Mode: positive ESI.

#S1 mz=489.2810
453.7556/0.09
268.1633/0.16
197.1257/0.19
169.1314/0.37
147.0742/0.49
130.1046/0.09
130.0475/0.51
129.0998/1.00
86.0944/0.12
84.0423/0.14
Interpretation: Low-mass fragments fit 147.0742 C5H11N2O3+, 86.0944 C5H12N+. Observed at 3.3 min.

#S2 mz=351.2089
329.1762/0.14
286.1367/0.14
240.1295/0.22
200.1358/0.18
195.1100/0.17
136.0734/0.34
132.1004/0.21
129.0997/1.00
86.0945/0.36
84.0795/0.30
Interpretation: Low-mass fragments fit 86.0945 C5H12N+, 84.0795 C5H10N+. Commonly read as 86.0945 (leucine or isoleucine immonium), 84.0795 (lysine or pipecolate immonium), though other structures fit. Observed at 3.3 min.

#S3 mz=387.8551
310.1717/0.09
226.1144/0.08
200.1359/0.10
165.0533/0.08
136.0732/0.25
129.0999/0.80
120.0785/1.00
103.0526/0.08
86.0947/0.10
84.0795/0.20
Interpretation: Low-mass fragments fit 86.0947 C5H12N+, 84.0795 C5H10N+. Commonly read as 84.0795 (lysine or pipecolate immonium), though other structures fit. Observed at 3.3 min.

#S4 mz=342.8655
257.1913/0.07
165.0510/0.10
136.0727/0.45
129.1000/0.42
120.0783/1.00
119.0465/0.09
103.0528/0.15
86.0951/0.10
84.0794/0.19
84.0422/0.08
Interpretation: Low-mass fragments fit 86.0951 C5H12N+, 84.0794 C5H10N+. Commonly read as 84.0794 (lysine or pipecolate immonium), though other structures fit. Observed at 3.3 min.

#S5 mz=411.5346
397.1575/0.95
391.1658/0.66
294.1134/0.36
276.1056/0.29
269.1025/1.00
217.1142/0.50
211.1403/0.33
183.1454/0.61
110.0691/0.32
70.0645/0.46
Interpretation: Low-mass fragments fit 70.0645 C4H8N+. Commonly read as 70.0645 (proline immonium), though other structures fit. Observed at 3.3 min.

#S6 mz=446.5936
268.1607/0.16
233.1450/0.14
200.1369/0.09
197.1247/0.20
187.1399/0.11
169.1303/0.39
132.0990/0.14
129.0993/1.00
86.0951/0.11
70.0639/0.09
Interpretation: Low-mass fragments fit 86.0951 C5H12N+, 70.0639 C4H8N+. Observed at 3.4 min.

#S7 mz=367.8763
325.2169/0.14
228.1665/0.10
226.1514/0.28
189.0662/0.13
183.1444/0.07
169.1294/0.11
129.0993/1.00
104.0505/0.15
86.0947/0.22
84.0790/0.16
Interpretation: Low-mass fragments fit 86.0947 C5H12N+, 84.0790 C5H10N+. Commonly read as 86.0947 (leucine or isoleucine immonium), 84.0790 (lysine or pipecolate immonium), though other structures fit. Observed at 3.4 min.

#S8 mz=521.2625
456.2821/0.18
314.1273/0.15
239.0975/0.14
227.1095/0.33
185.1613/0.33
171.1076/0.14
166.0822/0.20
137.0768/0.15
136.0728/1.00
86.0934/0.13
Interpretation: Ion formula probably C24H41O12+. A better scan would help confirm this. Much of the strong signal is not assigned to this ion. Observed at 3.4 min.

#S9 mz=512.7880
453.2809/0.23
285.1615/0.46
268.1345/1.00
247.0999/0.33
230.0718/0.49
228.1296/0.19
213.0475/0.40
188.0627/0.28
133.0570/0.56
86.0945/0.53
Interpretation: Low-mass fragments fit 86.0945 C5H12N+. Commonly read as 86.0945 (leucine or isoleucine immonium), though other structures fit. Observed at 3.4 min.

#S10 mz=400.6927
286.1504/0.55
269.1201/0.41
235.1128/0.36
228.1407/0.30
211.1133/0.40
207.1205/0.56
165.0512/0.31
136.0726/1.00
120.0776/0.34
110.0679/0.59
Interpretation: Not annotated. Observed at 3.4 min.

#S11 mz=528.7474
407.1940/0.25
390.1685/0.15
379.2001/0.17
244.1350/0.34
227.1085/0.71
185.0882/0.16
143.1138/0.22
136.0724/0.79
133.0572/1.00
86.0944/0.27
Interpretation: Low-mass fragments fit 86.0944 C5H12N+. Commonly read as 86.0944 (leucine or isoleucine immonium), though other structures fit. Observed at 3.4 min.

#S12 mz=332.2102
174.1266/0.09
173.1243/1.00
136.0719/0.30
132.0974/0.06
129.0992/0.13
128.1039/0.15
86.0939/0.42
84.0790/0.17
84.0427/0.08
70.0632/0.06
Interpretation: Low-mass fragments fit 84.0790 C5H10N+, 70.0632 C4H8N+. Commonly read as 84.0790 (lysine or pipecolate immonium), though other structures fit. Observed at 3.4 min.

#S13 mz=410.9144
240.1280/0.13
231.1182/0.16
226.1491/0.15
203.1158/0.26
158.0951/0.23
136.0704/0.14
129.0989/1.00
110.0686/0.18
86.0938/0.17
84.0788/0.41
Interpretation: Low-mass fragments fit 84.0788 C5H10N+. Commonly read as 84.0788 (lysine or pipecolate immonium), though other structures fit. Observed at 3.5 min.

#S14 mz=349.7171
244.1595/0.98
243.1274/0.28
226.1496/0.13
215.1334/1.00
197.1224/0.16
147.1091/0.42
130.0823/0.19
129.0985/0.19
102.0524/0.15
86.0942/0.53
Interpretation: Low-mass fragments fit 86.0942 C5H12N+. Commonly read as 86.0942 (leucine or isoleucine immonium), though other structures fit. Observed at 3.5 min.

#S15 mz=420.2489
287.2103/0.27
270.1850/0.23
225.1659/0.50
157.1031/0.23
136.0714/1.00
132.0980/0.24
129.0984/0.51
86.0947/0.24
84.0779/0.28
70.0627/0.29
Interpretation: Ion formula probably C22H34N3O5+. Observed at 3.5 min.

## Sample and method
Source given for the study: food metagenome
Mass spectrometer: maXis
Method: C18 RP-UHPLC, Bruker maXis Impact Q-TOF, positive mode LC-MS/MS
Material: food and beverage
Extract: ethanol
Title: Global Foodomics dataset 3500
Keywords: food
Repository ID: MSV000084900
